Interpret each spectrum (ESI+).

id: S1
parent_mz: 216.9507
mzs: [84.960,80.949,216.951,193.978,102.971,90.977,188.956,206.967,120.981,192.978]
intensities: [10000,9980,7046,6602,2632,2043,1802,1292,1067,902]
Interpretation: Likely inorganic or metal-containing ion. Confidence 0.80. RT = 34 s

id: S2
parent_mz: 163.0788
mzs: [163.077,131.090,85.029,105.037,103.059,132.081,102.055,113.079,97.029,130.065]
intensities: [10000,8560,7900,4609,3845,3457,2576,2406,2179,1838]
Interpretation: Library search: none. No confident formula. Precursor loses C2H4O2 to 103.059. RT = 37 s

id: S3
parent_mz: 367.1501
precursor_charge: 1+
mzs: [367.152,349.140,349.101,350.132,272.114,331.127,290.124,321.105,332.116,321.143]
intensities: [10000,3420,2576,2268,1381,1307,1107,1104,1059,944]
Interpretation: Ion formula probably C17H23N2O7+. This spectrum alone may not be enough to confirm it. Confidence 0.68. RT = 130 s.
Assigned peaks: 367.152 precursor | 349.140 C17H21N2O6+ (loss of H2O) | 290.124 C12H20NO7+ (loss of C5H3N) | 272.114 C12H18NO6+ (loss of C5H5NO)
Chance of each structure for C17H22N2O7 [M+H]+: Tryptophan 2-C-mannoside, NC(Cc1c(C2OC(CO)C(O)C(O)C2O)[nH]c2ccccc12)C(=O)O (0.38) | O=C(O)C1Cc2c([nH]c3ccccc23)C(C(O)C(O)C(O)C(O)CO)N1 (0.06) | 1-beta-D-Glucopyranosyl-L-tryptophan, NC(Cc1cn(C2OC(CO)C(O)C(O)C2O)c2ccccc12)C(=O)O (0.04) | other (0.52)

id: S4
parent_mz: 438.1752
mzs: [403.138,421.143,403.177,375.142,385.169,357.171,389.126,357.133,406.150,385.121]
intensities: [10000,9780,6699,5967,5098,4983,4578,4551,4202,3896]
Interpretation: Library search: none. No confident formula. Precursor loses CH4O to 406.150. RT = 312 s

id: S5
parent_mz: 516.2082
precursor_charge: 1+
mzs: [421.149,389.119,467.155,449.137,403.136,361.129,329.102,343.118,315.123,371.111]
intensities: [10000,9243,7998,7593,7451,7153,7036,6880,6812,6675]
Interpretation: Ion formula probably C23H34NO12+. RT = 375 s

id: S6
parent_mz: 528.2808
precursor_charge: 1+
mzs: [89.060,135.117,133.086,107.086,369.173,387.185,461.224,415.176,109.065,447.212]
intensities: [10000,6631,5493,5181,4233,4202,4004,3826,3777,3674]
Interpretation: Ion formula probably C26H42NO10+. Confidence 0.78. RT = 579 s.
Assigned peaks: 447.212 C20H33NO10+• | 415.176 C23H27O7+ | 135.117 C10H15+ | 133.086 C6H13O3+ | 109.065 C7H9O+ | 107.086 C8H11+ | 89.060 C4H9O2+

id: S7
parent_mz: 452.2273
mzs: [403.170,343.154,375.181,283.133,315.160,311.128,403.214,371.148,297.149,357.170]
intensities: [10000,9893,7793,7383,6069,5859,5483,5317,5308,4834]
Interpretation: Ion C23H34NO8+, likely [M+NH4]+ of C23H30O8; structure open. Class: Prenol lipids. Confidence 0.97. RT = 590 s.
Assigned peaks: 375.181 C21H27O6+ (loss of C2H7NO2) | 357.170 C21H25O5+ (loss of C2H9NO3) | 343.154 C20H23O5+ | 315.160 C19H23O4+

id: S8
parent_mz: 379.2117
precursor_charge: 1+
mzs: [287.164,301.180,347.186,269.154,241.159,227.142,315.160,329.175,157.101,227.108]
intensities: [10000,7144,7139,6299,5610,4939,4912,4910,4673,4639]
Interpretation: Ion C21H31O6+, likely [M+H]+ of C21H30O6; structure open. Confidence 0.86. RT = 601 s.
Assigned peaks: 347.186 C20H27O5+ (loss of CH4O) | 329.175 C20H25O4+ (loss of CH6O2) | 315.160 C19H23O4+ (loss of C2H8O2) | 287.164 C18H23O3+ (loss of C3H8O3) | 269.154 C18H21O2+ | 157.101 C12H13+

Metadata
Source given for the study: environmental samples
Acquired on: Q Exactive
This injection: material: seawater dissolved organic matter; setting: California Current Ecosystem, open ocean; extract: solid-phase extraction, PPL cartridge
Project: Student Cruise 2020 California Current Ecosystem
